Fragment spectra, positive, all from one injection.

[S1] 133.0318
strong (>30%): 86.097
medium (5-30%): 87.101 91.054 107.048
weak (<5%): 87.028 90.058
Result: No annotation. Retention 45 s.

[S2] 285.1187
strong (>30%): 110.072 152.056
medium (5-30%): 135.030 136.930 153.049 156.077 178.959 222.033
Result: C11H17N4O5+; most likely C11H16N4O5 as [M+H]+. No structure assigned. (p = 0.72). Retention 50 s.
Fragment ions: 110.072 C5H8N3+; 135.030 C5H3N4O+; 152.056 C4H10NO5+; 156.077 C6H10N3O2+

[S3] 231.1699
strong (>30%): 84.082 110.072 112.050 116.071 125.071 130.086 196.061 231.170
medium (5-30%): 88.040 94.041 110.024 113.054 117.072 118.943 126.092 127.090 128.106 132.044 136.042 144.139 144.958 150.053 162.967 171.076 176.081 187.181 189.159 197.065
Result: Tentative composition C11H23N2O3+. Likely class: Carboxylic acids and derivatives. This scan alone may not settle the call. (p = 0.83). Retention 55 s.
Ranked candidates for C11H22N2O3 [M+H]+: 2-acetamido-6-(propylamino)hexanoic acid, CCCNCCCCC(NC(C)=O)C(=O)O 11%; 2-acetamido-6-(propan-2-ylamino)hexanoic acid, CC(=O)NC(CCCCNC(C)C)C(=O)O 5%; other 84%
Fragment ions: 84.082 C5H10N+; 88.040 C3H6NO2+; 110.024 C5H4NO2+; 116.071 C5H10NO2+; 125.071 C6H9N2O+; 126.092 C7H12NO+; 128.106 C7H14NO+; 130.086 C6H12NO2+; 144.139 C8H18NO+ loss of C3H5NO2; 187.181 C10H23N2O+ loss of CO2; 189.159 C9H21N2O2+ loss of C2H2O; 231.170 precursor

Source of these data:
Source: Kyphosus vaigiensis
MS platform: maXis
Preparation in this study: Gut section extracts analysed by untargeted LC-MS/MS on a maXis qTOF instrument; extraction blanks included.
Setting: farmed
Treatment: Sargassum diet
Material: gut (foregut or midgut)
Dataset: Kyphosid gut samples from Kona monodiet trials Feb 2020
